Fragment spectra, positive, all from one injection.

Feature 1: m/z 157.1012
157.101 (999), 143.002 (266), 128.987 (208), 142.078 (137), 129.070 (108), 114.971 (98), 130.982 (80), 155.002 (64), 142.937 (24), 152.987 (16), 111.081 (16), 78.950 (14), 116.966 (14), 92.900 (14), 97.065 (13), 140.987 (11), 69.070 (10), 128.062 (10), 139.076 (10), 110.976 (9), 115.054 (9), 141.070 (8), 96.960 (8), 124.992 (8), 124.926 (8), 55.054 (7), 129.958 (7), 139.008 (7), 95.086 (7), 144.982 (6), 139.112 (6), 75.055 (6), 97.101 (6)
Ion formula C12H13+; adduct and structure open. Possibly formed in the source. RT = 1730 s

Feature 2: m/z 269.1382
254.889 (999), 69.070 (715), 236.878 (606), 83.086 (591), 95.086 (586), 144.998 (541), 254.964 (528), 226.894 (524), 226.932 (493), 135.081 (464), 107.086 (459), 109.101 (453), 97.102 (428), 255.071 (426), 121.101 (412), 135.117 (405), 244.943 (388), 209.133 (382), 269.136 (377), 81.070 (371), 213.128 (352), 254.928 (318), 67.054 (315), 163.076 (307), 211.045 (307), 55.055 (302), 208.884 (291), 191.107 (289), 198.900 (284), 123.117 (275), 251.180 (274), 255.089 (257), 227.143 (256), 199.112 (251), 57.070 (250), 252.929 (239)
Mass differences fit C6H10O5 to 107.086. Fragments with one fitting formula: 135.117 C10H15+, 123.117 C9H15+, 121.101 C9H13+, 109.101 C8H13+, 107.086 C8H11+, 97.102 C7H13+, 95.086 C7H11+, 83.086 C6H11+, 81.070 C6H9+, 69.070 C5H9+, 67.054 C5H7+, 57.070 C4H9+, 55.055 C4H7+. No confident formula. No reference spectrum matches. RT = 1731 s

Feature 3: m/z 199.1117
199.113 (999, C14H15O+ precursor), 74.097 (658), 143.086 (544, C11H11+ loss of C3H4O), 171.117 (386, C13H15+ loss of CO), 129.070 (365, C10H9+ loss of C4H6O), 157.101 (364, C12H13+ loss of C2H2O), 181.101 (223, C14H13+ loss of H2O), 100.076 (205), 171.081 (142, C12H11O+ loss of C2H4), 69.070 (122, C5H9+ loss of C9H6O), 184.993 (97), 144.998 (83), 158.073 (79, C11H10O+•), 182.079 (61), 91.054 (61, C7H7+ loss of C7H8O), 155.086 (59, C12H11+ loss of C2H4O), 83.086 (53, C6H11+ loss of C8H4O), 157.065 (47, C11H9O+ loss of C3H6), 111.044 (36), 130.982 (34), 107.086 (33, C8H11+ loss of C6H4O), 158.977 (33), 85.065 (32, C5H9O+ loss of C9H6), 71.049 (32, C4H7O+ loss of C10H8), 95.086 (30, C7H11+ loss of C7H4O), 184.969 (29), 159.013 (28), 57.070 (27, C4H9+ loss of C10H6O), 184.089 (26), 116.966 (25), 141.070 (25), 93.070 (24), 81.070 (23), 67.054 (23), 166.078 (21), 69.034 (21)
Ion formula C14H15O+; adduct and structure open. RT = 1731 s

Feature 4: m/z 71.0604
71.061 (999, C3H7N2+ precursor), 54.034 (714, C3H4N+ loss of NH3), 53.003 (33), 53.039 (23), 56.026 (16)
Tentatively Aminopropionitrile, N#CCCN or a related isomer (C3H6N2, [M+H]+). RT = 1732 s.
Structure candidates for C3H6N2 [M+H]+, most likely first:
- Aminopropionitrile, N#CCCN: 0.47
- none of these: 0.53

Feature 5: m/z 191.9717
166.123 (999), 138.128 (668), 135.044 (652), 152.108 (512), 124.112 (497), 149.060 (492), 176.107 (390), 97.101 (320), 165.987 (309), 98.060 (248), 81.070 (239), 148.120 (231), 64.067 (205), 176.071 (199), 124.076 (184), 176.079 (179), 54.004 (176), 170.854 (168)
No confident formula. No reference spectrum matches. RT = 1755 s

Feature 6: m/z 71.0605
71.061 (999, C3H7N2+ precursor), 54.034 (709, C3H4N+ loss of NH3), 53.002 (34), 55.603 (16), 56.965 (15), 53.039 (14)
Tentatively Aminopropionitrile, N#CCCN or a related isomer (C3H6N2, [M+H]+). Likely class: Organonitrogen compounds. RT = 1778 s.
Structure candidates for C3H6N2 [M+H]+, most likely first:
- Aminopropionitrile, N#CCCN: 0.47
- none of these: 0.53

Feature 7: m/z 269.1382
254.889 (999), 236.878 (576), 69.070 (526, C5H9+), 107.086 (480, C8H11+ loss of C6H10O5), 144.998 (476), 109.102 (471, C8H13+ loss of C6H8O5), 81.070 (464, C6H9+ loss of C8H12O5), 226.894 (448), 95.086 (447, C7H11+ loss of C7H10O5), 123.117 (386, C9H15+ loss of C5H6O5), 83.086 (366, C6H11+ loss of C8H10O5), 254.927 (334), 135.117 (324, C10H15+ loss of C4H6O5), 244.942 (314), 191.107 (276, C12H15O2+ loss of C2H6O3), 159.013 (259), 57.070 (247, C4H9+), 163.075 (242, C10H11O2+ loss of C4H10O3), 135.081 (237, C9H11O+ loss of C5H10O4), 121.102 (230, C9H13+ loss of C5H8O5), 143.086 (226, C11H11+ loss of C3H10O5), 213.128 (226), 67.054 (222, C5H7+), 71.086 (221, C5H11+ loss of C9H10O5), 97.101 (220, C7H13+ loss of C7H8O5), 213.165 (216), 269.137 (209, C14H21O5+ precursor), 252.928 (205), 226.932 (203), 255.070 (199), 211.046 (194), 227.144 (193), 149.133 (182, C11H17+ loss of C3H4O5), 229.055 (177), 93.070 (173, C7H9+ loss of C7H12O5), 119.086 (169, C9H11+ loss of C5H10O5)
Ion formula probably C14H21O5+. This spectrum alone may not be enough to confirm it. RT = 1778 s

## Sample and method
Instrument: Q Exactive HF
Sample: extract: solid-phase extraction (HLB disk), acetonitrile/water 10:90; setting: river, Luxembourg monitoring; material: river surface water; method: LC-HRMS Q Exactive HF, positive mode
Dataset: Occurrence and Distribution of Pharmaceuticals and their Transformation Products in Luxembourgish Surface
